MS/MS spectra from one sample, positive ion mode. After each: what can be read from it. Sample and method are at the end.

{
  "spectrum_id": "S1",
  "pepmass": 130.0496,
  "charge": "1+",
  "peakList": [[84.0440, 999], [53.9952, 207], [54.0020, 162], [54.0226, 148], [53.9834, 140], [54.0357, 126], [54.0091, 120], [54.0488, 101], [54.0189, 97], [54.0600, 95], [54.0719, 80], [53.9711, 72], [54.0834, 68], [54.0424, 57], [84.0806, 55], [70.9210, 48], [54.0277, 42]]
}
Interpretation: Ion formula C5H8NO3+; adduct and structure open. Retention 7.0 min.

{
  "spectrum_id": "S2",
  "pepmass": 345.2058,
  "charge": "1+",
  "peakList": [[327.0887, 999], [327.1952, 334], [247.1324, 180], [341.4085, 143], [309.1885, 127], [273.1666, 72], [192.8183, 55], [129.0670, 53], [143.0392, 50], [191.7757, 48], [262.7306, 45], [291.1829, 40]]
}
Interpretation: Likely formula C21H28O4 ([M+H]+, ion C21H29O4+). Much of the strong signal is not assigned to this ion. Retention 7.0 min.

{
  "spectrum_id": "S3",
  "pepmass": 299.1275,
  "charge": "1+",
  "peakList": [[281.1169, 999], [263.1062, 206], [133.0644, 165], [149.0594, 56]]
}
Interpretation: [M+H]+ of C18H18O4; best candidate, uncertain: Enterolactone, O=C1OCC(Cc2cccc(O)c2)C1Cc1cccc(O)c1. Retention 6.8 min.
Fragment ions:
  133.0644 = C9H9O+ (loss of C9H10O3)
  149.0594 = C9H9O2+ (loss of C9H10O2)
  263.1062 = C18H15O2+ (loss of 2 H2O)
  281.1169 = C18H17O3+ (loss of H2O)
Ranked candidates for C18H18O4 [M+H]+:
  Enterolactone, O=C1OCC(Cc2cccc(O)c2)C1Cc1cccc(O)c1, p=60%
  2-[4-(2-carboxyphenyl)butyl]benzoic acid, O=C(O)c1ccccc1CCCCc1ccccc1C(=O)O, p=4%
  none of these, p=36%

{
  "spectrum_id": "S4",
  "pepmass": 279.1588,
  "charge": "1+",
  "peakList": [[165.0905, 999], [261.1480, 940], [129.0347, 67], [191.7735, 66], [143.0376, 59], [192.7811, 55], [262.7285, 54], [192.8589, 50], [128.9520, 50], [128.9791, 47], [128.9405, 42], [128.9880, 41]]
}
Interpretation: [M+H]+ of C16H22O4; best candidate, uncertain: alpha-Cehc, Cc1c(C)c2c(c(C)c1O)CCC(C)(CCC(=O)O)O2. Class: Benzopyrans. Retention 7.0 min.
Fragment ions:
  165.0905 = C10H13O2+ (loss of C6H10O2)
  261.1480 = C16H21O3+ (loss of H2O)
Ranked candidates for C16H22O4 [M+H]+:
  alpha-Cehc, Cc1c(C)c2c(c(C)c1O)CCC(C)(CCC(=O)O)O2, p=63%
  alpha-tocopheronolactone, Cc1c(C)c(O)c(CCC2(C)CCC(=O)O2)c(C)c1O, p=6%
  CC(=O)OCC1(C)CCc2c(C)c(O)c(C)c(C)c2O1, p=4%
  none of these, p=27%

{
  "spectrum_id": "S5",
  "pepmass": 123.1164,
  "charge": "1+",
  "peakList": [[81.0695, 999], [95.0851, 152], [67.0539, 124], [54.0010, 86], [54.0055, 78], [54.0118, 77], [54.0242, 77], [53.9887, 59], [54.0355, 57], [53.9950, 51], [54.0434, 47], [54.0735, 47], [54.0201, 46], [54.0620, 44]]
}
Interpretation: Ion formula probably C9H15+. Retention 6.9 min.
Fragment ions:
  67.0539 = C5H7+ (loss of C4H8)
  81.0695 = C6H9+ (loss of C3H6)
  95.0851 = C7H11+ (loss of C2H4)

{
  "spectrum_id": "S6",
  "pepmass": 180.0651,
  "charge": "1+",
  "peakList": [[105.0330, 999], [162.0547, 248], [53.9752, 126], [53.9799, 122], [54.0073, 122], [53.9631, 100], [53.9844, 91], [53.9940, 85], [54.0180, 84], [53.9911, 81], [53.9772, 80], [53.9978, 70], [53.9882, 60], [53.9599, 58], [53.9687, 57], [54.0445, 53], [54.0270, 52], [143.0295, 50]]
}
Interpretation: [M+H]+ of C9H9NO3; a weak lead is Hippuric acid, O=C(O)CNC(=O)c1ccccc1 or something close to it. Retention 7.2 min.
Fragment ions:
  53.9978 = C2NO+ (loss of C7H10O2)
  105.0330 = C7H5O+ (loss of C2H5NO2)
  162.0547 = C9H8NO2+ (loss of H2O)

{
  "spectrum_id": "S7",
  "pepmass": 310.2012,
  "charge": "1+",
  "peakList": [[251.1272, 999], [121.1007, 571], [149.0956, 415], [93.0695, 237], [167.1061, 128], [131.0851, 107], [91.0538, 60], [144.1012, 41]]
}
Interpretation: Ion formula probably C17H28NO4+. Class: Fatty Acyls. Retention 7.3 min.
Fragment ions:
  91.0538 = C7H7+
  93.0695 = C7H9+
  121.1007 = C9H13+ (loss of C8H15NO4)
  131.0851 = C10H11+ (loss of C7H17NO4)
  144.1012 = C7H14NO2+ (loss of C10H14O2)
  149.0956 = C10H13O+ (loss of C7H15NO3)
  167.1061 = C10H15O2+ (loss of C7H13NO2)
  251.1272 = C14H19O4+ (loss of C3H9N)

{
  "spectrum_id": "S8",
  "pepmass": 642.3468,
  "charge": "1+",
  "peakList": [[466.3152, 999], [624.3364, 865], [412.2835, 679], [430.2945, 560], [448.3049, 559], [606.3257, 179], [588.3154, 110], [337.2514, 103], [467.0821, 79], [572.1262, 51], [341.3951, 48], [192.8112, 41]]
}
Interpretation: Likely formula C32H51NO12 ([M+H]+, ion C32H52NO12+). Class: Steroids and steroid derivatives. Retention 6.6 min.
Fragment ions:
  337.2514 = C24H33O+
  412.2835 = C26H38NO3+
  430.2945 = C26H40NO4+
  448.3049 = C26H42NO5+ (loss of C6H10O7)
  466.3152 = C26H44NO6+ (loss of C6H8O6)
  588.3154 = C32H46NO9+ (loss of 3 H2O)
  606.3257 = C32H48NO10+ (loss of 2 H2O)
  624.3364 = C32H50NO11+ (loss of H2O)

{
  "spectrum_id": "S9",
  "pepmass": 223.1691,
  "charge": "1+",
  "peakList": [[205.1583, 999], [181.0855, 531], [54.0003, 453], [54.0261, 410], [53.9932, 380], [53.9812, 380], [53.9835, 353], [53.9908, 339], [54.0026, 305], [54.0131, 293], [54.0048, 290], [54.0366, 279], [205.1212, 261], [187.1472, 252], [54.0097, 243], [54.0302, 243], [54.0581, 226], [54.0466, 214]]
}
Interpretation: Likely formula C14H22O2 ([M+H]+, ion C14H23O2+). Much of the strong signal is not assigned to this ion. Retention 7.3 min.

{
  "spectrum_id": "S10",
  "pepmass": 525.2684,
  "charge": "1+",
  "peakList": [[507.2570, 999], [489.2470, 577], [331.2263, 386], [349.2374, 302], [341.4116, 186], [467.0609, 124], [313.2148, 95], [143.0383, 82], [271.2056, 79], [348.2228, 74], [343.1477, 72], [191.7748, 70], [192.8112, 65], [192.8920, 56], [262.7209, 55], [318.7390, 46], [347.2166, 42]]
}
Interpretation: Ion formula probably C27H41O10+. This scan alone may not settle the call. Retention 7.0 min.
Fragment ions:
  271.2056 = C19H27O+
  313.2148 = C21H29O2+
  331.2263 = C21H31O3+ (loss of C6H10O7)
  349.2374 = C21H33O4+ (loss of C6H8O6)
  489.2470 = C27H37O8+ (loss of 2 H2O)
  507.2570 = C27H39O9+ (loss of H2O)
Ranked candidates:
  CC12CC(=O)C3C(CCC4CC(O)CCC43C)C1CCC2C(=O)COC1OC(C(=O)O)C(O)C(O)C1O as [M+H]+, p=11%
  Cortolone-3-glucuronide, CC12CC(OC3OC(C(=O)O)C(O)C(O)C3O)CCC1CCC1C2C(=O)CC2(C)C1CCC2(O)C(O)CO as [M+H-H2O]+, p=6%
  none of these, p=83%

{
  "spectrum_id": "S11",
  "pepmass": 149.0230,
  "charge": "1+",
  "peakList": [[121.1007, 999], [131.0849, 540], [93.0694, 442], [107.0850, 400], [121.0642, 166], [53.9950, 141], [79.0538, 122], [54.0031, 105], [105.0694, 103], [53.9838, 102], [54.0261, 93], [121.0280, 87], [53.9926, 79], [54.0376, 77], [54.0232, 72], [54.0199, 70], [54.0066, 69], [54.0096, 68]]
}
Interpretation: Ion formula probably C8H5O3+. This scan alone may not settle the call. Much of the strong signal is not assigned to this ion. Retention 6.8 min.

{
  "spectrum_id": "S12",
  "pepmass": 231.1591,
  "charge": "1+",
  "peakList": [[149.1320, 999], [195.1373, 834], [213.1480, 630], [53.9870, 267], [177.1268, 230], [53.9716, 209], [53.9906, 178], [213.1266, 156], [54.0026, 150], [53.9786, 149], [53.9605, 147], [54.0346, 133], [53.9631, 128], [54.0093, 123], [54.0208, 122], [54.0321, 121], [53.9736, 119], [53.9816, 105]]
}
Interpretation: Likely formula C12H22O4 ([M+H]+, ion C12H23O4+). Retention 6.4 min.
Fragment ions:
  149.1320 = C11H17+ (loss of CH6O4)
  177.1268 = C12H17O+ (loss of 3 H2O)
  195.1373 = C12H19O2+ (loss of 2 H2O)
  213.1480 = C12H21O3+ (loss of H2O)
Ranked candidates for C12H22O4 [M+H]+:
  Dodecanedioic acid, O=C(O)CCCCCCCCCCC(=O)O, p=24%
  5-(hydroxymethyl)-3-(1-hydroxy-5-methylhexyl)oxolan-2-one, CC(C)CCCC(O)C1CC(CO)OC1=O, p=9%
  Virginiamycin butanolide D, CCCCCCC(O)C1C(=O)OCC1CO, p=6%
  none of these, p=61%

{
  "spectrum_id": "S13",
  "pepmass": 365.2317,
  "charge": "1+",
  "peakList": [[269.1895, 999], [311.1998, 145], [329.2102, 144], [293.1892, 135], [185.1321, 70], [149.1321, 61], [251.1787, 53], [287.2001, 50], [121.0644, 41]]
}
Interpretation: Ion formula probably C21H33O5+. This scan alone may not settle the call. Retention 6.9 min.
Fragment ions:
  121.0644 = C8H9O+
  149.1321 = C11H17+
  185.1321 = C14H17+ (loss of C7H16O5)
  251.1787 = C19H23+ (loss of C2H10O5)
  269.1895 = C19H25O+ (loss of C2H8O4)
  287.2001 = C19H27O2+ (loss of C2H6O3)
  293.1892 = C21H25O+ (loss of H8O4)
  311.1998 = C21H27O2+ (loss of 3 H2O)
  329.2102 = C21H29O3+ (loss of 2 H2O)

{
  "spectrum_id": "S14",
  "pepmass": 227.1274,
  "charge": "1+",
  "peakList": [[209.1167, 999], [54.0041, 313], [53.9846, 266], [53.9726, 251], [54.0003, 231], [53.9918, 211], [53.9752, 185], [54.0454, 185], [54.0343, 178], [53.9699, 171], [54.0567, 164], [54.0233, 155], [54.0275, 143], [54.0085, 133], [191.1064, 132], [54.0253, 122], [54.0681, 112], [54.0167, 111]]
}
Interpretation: Ion formula C12H19O4+; adduct and structure open. Much of the strong signal is not assigned to this ion. Retention 7.1 min.

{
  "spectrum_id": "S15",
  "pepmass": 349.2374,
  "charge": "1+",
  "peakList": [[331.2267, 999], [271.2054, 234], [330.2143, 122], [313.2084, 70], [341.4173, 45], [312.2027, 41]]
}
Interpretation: [M+H]+ of C21H32O4; best candidate, uncertain: Alfadolone, CC12CC(=O)C3C(CCC4CC(O)CCC43C)C1CCC2C(=O)CO. Retention 7.0 min.
Fragment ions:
  271.2054 = C19H27O+ (loss of C2H6O3)
  331.2267 = C21H31O3+ (loss of H2O)
Ranked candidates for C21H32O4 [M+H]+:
  Alfadolone, CC12CC(=O)C3C(CCC4CC(O)CCC43C)C1CCC2C(=O)CO, p=56%
  CC(=O)C1(O)CCC2C3CCC4CC(O)CCC4(C)C3C(=O)CC21C, p=33%
  none of these, p=11%

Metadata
Sample origin: Homo sapiens
Instrument: LTQ Orbitrap
Method: positive ionization, DDA, LTQ Orbitrap
Material: urine
Treatment: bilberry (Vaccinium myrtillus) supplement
Time: 120 min
Dataset: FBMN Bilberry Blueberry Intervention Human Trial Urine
